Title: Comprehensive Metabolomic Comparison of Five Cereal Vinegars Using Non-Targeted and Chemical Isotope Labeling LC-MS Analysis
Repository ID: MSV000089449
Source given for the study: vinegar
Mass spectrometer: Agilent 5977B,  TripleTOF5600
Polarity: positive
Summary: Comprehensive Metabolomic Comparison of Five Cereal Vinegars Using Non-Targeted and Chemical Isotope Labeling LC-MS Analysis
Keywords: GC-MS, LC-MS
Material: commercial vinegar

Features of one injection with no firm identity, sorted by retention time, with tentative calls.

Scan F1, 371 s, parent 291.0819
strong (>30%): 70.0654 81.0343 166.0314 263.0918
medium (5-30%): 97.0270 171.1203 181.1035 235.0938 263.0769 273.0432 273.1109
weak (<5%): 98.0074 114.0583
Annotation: Fragments with one fitting formula: 81.0343 C5H5O+, 70.0654 C4H8N+.

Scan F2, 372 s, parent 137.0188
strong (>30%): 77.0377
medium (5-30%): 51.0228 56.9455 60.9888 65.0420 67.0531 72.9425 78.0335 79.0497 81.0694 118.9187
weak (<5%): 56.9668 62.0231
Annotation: Fragments with one fitting formula: 51.0228 C4H3+.

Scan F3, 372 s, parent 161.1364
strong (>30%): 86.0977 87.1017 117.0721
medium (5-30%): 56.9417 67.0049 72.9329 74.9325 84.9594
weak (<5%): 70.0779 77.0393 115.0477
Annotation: Ion formula C8H18NO2+; adduct and structure open. The selected precursor is its M+1 isotope peak.

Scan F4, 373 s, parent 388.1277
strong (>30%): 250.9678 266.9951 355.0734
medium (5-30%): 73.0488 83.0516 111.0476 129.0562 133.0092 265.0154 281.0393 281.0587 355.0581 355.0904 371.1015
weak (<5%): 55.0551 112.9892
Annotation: Likely siloxane background ion. Estimated probability 0.95.

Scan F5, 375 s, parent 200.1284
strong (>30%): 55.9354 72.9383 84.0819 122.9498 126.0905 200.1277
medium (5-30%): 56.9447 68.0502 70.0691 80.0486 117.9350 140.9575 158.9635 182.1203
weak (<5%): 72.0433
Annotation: Tentative composition C10H18NO3+. This ion alone may not settle the call.

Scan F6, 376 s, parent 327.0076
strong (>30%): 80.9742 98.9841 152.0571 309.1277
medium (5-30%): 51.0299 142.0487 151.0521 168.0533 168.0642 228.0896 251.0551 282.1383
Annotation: Tentative composition C9H19Cl3O4P+.

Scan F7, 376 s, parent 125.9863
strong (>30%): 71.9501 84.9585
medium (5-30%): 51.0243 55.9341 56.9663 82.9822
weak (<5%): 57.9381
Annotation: Likely inorganic or metal-containing ion. Estimated probability 0.80.

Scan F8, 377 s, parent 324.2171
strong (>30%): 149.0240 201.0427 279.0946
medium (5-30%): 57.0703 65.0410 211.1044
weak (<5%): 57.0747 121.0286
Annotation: Ion C18H30NO4+, likely [M+NH4]+ of C18H26O4; structure open.
